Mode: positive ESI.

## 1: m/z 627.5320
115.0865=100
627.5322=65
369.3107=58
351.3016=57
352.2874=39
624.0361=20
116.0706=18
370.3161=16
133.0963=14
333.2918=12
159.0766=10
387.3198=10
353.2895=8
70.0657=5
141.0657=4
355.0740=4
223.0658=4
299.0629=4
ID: Likely formula C36H70N2O6 ([M+H]+, ion C36H71N2O6+). Retention 573 s.
Peak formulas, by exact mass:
m/z 70.0657 C4H8N+
m/z 115.0865 C5H11N2O+
m/z 116.0706 C5H10NO2+
m/z 133.0963 C5H13N2O2+
m/z 141.0657 C6H9N2O2+
m/z 159.0766 C6H11N2O3+
m/z 333.2918 C21H37N2O+
m/z 351.3016 C21H39N2O2+
m/z 369.3107 C21H41N2O3+
m/z 387.3198 C21H43N2O4+
m/z 627.5322 precursor

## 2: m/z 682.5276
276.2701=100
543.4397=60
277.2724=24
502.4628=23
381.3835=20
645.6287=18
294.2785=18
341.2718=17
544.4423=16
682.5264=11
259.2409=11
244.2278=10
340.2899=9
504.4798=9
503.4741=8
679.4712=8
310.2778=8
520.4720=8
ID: Likely the lipid HexCer 33:3;O2 (C39H71NO8, [M+H]+). Retention 578 s.
Peak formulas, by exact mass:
m/z 244.2278 C14H30NO2+
m/z 259.2409 C19H31+
m/z 276.2701 C19H34N+
m/z 294.2785 C19H36NO+
m/z 341.2718 C23H35NO+•
m/z 502.4628 C33H60NO2+
m/z 504.4798 C33H62NO2+
m/z 520.4720 C33H62NO3+
m/z 682.5264 precursor

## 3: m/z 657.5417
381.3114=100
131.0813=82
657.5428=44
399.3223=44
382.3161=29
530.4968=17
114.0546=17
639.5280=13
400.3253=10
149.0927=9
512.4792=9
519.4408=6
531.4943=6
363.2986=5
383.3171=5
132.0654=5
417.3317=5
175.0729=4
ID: Best ion formula, uncertain: C37H73N2O7+. Retention 594 s.
Peak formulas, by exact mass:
m/z 114.0546 C5H8NO2+
m/z 131.0813 C5H11N2O2+
m/z 132.0654 C5H10NO3+
m/z 149.0927 C5H13N2O3+
m/z 381.3114 C22H41N2O3+
m/z 399.3223 C22H43N2O4+
m/z 417.3317 C22H45N2O5+
m/z 531.4943 C32H67O5+
m/z 639.5280 C37H71N2O6+ loss of H2O
m/z 657.5428 precursor

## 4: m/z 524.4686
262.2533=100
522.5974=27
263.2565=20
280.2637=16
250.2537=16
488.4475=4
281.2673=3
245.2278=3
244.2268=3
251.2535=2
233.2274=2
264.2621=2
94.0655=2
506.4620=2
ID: A weak lead: Cer 32:2;O3, C32H61NO4, [M+H]+. Retention 609 s.
Peak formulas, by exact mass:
m/z 250.2537 C17H32N+
m/z 262.2533 C18H32N+
m/z 280.2637 C18H34NO+

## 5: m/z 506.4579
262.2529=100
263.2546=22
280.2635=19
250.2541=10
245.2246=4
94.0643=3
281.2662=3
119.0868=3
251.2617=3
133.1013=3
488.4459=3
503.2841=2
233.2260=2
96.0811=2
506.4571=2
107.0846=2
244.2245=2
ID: A weak lead: Cer 32:3;O2, C32H59NO3, [M+H]+. Retention 609 s.
Peak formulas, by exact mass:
m/z 250.2541 C17H32N+
m/z 262.2529 C18H32N+
m/z 280.2635 C18H34NO+
m/z 506.4571 precursor

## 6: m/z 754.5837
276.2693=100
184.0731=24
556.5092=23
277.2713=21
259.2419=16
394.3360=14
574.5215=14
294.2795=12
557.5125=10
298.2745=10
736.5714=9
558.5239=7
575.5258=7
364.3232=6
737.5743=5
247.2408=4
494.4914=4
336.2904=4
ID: Likely formula C43H79NO9 ([M+H]+, ion C43H80NO9+). Retention 618 s.
Peak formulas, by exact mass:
m/z 184.0731 C9H12O4+•
m/z 247.2408 C18H31+
m/z 259.2419 C19H31+
m/z 276.2693 C19H34N+
m/z 294.2795 C19H36NO+
m/z 298.2745 C18H36NO2+
m/z 364.3232 C23H42NO2+
m/z 556.5092 C37H66NO2+
m/z 558.5239 C37H68NO2+
m/z 574.5215 C37H68NO3+
m/z 575.5258 C34H71O6+
m/z 736.5714 C43H78NO8+ loss of H2O

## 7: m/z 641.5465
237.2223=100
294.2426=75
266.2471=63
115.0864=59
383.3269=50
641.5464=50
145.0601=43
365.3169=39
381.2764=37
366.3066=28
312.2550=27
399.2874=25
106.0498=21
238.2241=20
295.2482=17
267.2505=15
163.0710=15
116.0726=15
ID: Low-mass fragments fit 145.0601 C5H9N2O3+, 115.0864 C5H11N2O+, 106.0498 C3H8NO3+. Formula: undetermined. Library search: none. Retention 622 s.

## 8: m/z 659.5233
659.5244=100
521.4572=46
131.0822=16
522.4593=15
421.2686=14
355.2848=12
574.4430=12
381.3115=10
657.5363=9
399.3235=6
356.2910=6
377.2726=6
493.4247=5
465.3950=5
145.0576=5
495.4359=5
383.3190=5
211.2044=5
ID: Likely formula C39H72O6 ([M+Na]+, ion C39H72NaO6+). Likely class: Glycerolipids. A better scan would help confirm this. Retention 622 s.
Peak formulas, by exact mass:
m/z 211.2044 C14H27O+
m/z 355.2848 C21H39O4+
m/z 381.3115 C25H42NaO+
m/z 399.3235 C25H44NaO2+
m/z 465.3950 C29H53O4+
m/z 495.4359 C29H60NaO4+
m/z 659.5244 precursor

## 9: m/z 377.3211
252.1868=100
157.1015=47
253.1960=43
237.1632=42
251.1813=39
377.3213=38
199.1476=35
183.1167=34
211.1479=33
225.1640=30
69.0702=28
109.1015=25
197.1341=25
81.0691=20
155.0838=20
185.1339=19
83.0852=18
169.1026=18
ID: Best ion formula, uncertain: C28H41+. Retention 623 s.
Possible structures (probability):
CC(C)C(C)C=CC(C)C1CC=C2C3=C(CCC21C)C1(C)CCC(O)CC1=CC3 as [M+H-H2O]+ 0.08
CC(C)C(C)C=CC(C)C1CCC2C3=CC=C4C=CCCC4(C)C3=CCC21C as [M+H]+ 0.07
not listed 0.85
Peak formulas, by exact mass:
m/z 69.0702 C5H9+
m/z 81.0691 C6H9+
m/z 83.0852 C6H11+
m/z 109.1015 C8H13+
m/z 157.1015 C12H13+
m/z 183.1167 C14H15+
m/z 199.1476 C15H19+
m/z 211.1479 C16H19+
m/z 225.1640 C17H21+
m/z 237.1632 C18H21+
m/z 252.1868 C19H24+•
m/z 253.1960 C19H25+
m/z 377.3213 precursor

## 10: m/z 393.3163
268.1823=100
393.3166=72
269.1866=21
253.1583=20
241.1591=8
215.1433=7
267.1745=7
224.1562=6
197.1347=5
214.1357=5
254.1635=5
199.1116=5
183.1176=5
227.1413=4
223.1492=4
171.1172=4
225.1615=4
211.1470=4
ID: Best ion formula, uncertain: C28H41O+. The call may need more than this one scan. Retention 625 s.
Possible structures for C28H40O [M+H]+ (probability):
Ergosta-4,6,8(14),22-tetraen-3-one, CC(C)C(C)C=CC(C)C1CCC2=C3C=CC4=CC(=O)CCC4(C)C3CCC21C 0.18
not listed 0.82
Peak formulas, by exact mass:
m/z 183.1176 C14H15+
m/z 199.1116 C14H15O+
m/z 215.1433 C15H19O+
m/z 227.1413 C16H19O+
m/z 241.1591 C17H21O+
m/z 253.1583 C18H21O+
m/z 267.1745 C19H23O+
m/z 268.1823 C19H24O+•
m/z 393.3166 precursor

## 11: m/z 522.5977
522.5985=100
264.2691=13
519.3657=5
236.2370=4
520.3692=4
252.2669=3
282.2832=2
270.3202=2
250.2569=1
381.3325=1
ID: Best ion formula, uncertain: C36H76N+. Retention 627 s.

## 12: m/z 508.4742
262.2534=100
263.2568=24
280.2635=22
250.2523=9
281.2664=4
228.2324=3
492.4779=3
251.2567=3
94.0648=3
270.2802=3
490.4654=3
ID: A weak lead: Cer 32:2;O2, C32H61NO3, [M+H]+. Retention 630 s.
Peak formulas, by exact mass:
m/z 250.2523 C17H32N+
m/z 262.2534 C18H32N+
m/z 280.2635 C18H34NO+

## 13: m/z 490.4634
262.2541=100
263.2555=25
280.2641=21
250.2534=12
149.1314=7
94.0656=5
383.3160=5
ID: A weak lead: Cer 32:2;O2, C32H61NO3, [M+H-H2O]+. Retention 630 s.
Peak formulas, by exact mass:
m/z 94.0656 C6H8N+
m/z 149.1314 C11H17+
m/z 250.2534 C17H32N+
m/z 262.2541 C18H32N+
m/z 280.2641 C18H34NO+

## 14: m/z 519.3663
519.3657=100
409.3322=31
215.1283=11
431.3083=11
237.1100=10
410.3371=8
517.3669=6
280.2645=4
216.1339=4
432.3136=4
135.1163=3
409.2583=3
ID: Best ion formula, uncertain: C29H52NaO6+. Retention 632 s.
Peak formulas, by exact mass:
m/z 135.1163 C10H15+
m/z 215.1283 C11H19O4+
m/z 237.1100 C11H18NaO4+
m/z 409.3322 C25H45O4+
m/z 519.3657 precursor

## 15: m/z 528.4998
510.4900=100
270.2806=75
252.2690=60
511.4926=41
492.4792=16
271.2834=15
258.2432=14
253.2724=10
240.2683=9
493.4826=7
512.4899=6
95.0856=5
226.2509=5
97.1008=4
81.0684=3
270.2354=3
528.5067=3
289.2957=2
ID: A weak lead: Cer 32:0;O3, C32H65NO4, [M+H]+. Retention 632 s.
Peak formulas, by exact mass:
m/z 95.0856 C7H11+
m/z 97.1008 C7H13+
m/z 240.2683 C16H34N+
m/z 252.2690 C17H34N+
m/z 258.2432 C15H32NO2+
m/z 270.2806 C17H36NO+
m/z 492.4792 C32H62NO2+ loss of 2 H2O
m/z 510.4900 C32H64NO3+ loss of H2O

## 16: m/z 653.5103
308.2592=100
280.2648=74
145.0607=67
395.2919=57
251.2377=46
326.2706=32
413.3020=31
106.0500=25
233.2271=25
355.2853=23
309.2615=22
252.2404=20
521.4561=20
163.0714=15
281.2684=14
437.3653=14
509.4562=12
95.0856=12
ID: [M+H]+ of C37H68N2O7; a weak lead is CCCCCC=CCCCCCCCC(=O)OC(CCCCCCCC)CCCCCCCC(=O)NCC(=O)NC(CO)C(=O)O or something close to it. Likely class: Carboxylic acids and derivatives. Retention 633 s.
Possible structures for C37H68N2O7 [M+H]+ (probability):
CC(C)CCCCCCCC=CCCC(=O)OC(CCCCCCCCCCCC(C)C)CC(=O)NCC(=O)NC(CO)C(=O)O 0.30
CCCCCC=CCCCCCCCC(=O)OC(CCCCCCCC)CCCCCCCC(=O)NCC(=O)NC(CO)C(=O)O 0.08
not listed 0.62
Peak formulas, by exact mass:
m/z 95.0856 C7H11+
m/z 106.0500 C3H8NO3+
m/z 145.0607 C5H9N2O3+
m/z 163.0714 C5H11N2O4+
m/z 233.2271 C17H29+
m/z 251.2377 C17H31O+
m/z 280.2648 C18H34NO+
m/z 308.2592 C19H34NO2+
m/z 326.2706 C19H36NO3+
m/z 355.2853 C21H39O4+
m/z 395.2919 C22H39N2O4+
m/z 413.3020 C22H41N2O5+
m/z 437.3653 C27H49O4+
m/z 509.4562 C32H61O4+
m/z 521.4561 C33H61O4+

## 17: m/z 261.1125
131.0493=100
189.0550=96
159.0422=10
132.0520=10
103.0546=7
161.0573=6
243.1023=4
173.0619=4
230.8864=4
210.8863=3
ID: [M+H]+ of C15H16O4; a weak lead is Isomeranzin, COc1ccc2ccc(=O)oc2c1CC(=O)C(C)C or something close to it. Likely class: Coumarins and derivatives. Retention 636 s.
Possible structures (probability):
Meranzin, COc1ccc2ccc(=O)oc2c1CC(O)C(C)(C)O as [M+H-H2O]+ 0.13
Isomeranzin, COc1ccc2ccc(=O)oc2c1CC(=O)C(C)C as [M+H]+ 0.09
Meranzin, COc1ccc2ccc(=O)oc2c1CC1OC1(C)C as [M+H]+ 0.08
not listed 0.70
Peak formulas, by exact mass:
m/z 103.0546 C8H7+
m/z 131.0493 C9H7O+
m/z 189.0550 C11H9O3+ loss of C4H8O

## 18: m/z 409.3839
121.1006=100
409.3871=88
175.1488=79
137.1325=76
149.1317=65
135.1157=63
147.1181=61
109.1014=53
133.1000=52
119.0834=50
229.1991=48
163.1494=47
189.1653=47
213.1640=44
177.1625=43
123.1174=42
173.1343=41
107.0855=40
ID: Ranked ion formulas (unconfirmed): C30H49+ 0.56. Assuming C30H49+: main product ions: 213.1640 C16H21+, 177.1625 C13H21+, 175.1488 C13H19+, 149.1317 C11H17+, 137.1325 C10H17+, 135.1157 C10H15+, 133.1000 C10H13+, 123.1174 C9H15+, 121.1006 C9H13+, 109.1014 C8H13+, 107.0855 C8H11+. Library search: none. Retention 638 s.

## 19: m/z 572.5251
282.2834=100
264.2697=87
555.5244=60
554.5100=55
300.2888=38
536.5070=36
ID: Ion formula C34H70NO5+; adduct and structure open. Retention 641 s.
Peak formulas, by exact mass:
m/z 264.2697 C18H34N+
m/z 300.2888 C18H38NO2+
m/z 536.5070 C34H66NO3+ loss of 2 H2O
m/z 554.5100 C34H68NO4+ loss of H2O

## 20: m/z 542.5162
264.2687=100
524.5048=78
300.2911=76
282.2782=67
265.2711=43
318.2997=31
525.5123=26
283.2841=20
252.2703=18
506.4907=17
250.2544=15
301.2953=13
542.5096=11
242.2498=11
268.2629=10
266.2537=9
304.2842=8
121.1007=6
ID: A weak lead: Cer 33:0;O3, C33H67NO4, [M+H]+. Retention 642 s.
Peak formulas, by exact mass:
m/z 121.1007 C9H13+
m/z 250.2544 C17H32N+
m/z 264.2687 C18H34N+
m/z 268.2629 C17H34NO+
m/z 282.2782 C18H36NO+
m/z 300.2911 C18H38NO2+
m/z 304.2842 C17H38NO3+
m/z 318.2997 C18H40NO3+
m/z 506.4907 C33H64NO2+ loss of 2 H2O
m/z 524.5048 C33H66NO3+ loss of H2O
m/z 542.5096 precursor

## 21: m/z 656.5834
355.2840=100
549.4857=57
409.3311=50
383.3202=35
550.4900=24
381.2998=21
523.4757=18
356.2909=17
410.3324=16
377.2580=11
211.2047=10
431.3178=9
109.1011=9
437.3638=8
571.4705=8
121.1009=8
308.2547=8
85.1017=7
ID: Likely formula C39H74O6 ([M+NH4]+, ion C39H78NO6+). Some main peaks are unassigned, so the spectrum may be mixed. Retention 647 s.

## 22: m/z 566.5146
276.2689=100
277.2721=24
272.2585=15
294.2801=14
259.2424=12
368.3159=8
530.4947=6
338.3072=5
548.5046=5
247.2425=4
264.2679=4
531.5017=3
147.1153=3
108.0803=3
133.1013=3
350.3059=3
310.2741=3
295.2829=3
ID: Likely the lipid Cer 35:2;O3 (C35H67NO4, [M+H]+). Retention 651 s.
Peak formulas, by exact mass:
m/z 247.2425 C18H31+
m/z 259.2424 C19H31+
m/z 272.2585 C16H34NO2+
m/z 276.2689 C19H34N+
m/z 294.2801 C19H36NO+
m/z 338.3072 C21H40NO2+
m/z 368.3159 C22H42NO3+
m/z 530.4947 C35H64NO2+ loss of 2 H2O
m/z 548.5046 C35H66NO3+ loss of H2O

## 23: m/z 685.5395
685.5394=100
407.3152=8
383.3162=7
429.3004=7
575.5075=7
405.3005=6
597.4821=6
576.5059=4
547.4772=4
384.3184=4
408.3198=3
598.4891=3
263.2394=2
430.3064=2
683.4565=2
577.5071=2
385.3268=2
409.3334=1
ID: Likely formula C41H74O6 ([M+Na]+, ion C41H74NaO6+). Likely class: Glycerolipids. Retention 663 s.
Peak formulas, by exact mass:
m/z 383.3162 C23H43O4+
m/z 405.3005 C25H41O4+
m/z 409.3334 C25H45O4+
m/z 597.4821 C37H66NaO4+ loss of C4H8O2
m/z 598.4891 C37H67NaO4+•
m/z 685.5394 precursor

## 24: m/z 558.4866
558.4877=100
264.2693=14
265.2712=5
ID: Likely the lipid FA 28:1 amide of dopamine (C36H63NO3, [M+H]+). A better scan would help confirm this. Retention 663 s.
Peak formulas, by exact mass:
m/z 264.2693 C18H34N+
m/z 558.4877 precursor

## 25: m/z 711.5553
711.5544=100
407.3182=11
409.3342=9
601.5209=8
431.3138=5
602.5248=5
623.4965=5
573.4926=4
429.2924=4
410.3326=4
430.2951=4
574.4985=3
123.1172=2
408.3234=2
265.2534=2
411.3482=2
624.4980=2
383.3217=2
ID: Likely formula C43H76O6 ([M+Na]+, ion C43H76NaO6+). Likely class: Glycerolipids. Retention 669 s.
Peak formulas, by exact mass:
m/z 123.1172 C9H15+
m/z 265.2534 C18H33O+
m/z 407.3182 C25H43O4+
m/z 411.3482 C25H47O4+
m/z 574.4985 C37H66O4+•
m/z 601.5209 C39H69O4+
m/z 623.4965 C39H68NaO4+ loss of C4H8O2
m/z 711.5544 precursor

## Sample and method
Source given for the study: food metagenome
MS platform: maXis
Study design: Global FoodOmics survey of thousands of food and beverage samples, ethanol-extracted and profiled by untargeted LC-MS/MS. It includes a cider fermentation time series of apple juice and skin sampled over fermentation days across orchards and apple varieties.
Material: food
Extract: ethanol-water
Method: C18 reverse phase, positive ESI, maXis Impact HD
Data set: GFOP - Food - Plate1-26;28
Keywords: Food, Global FoodOmics, GFOP, Beverage
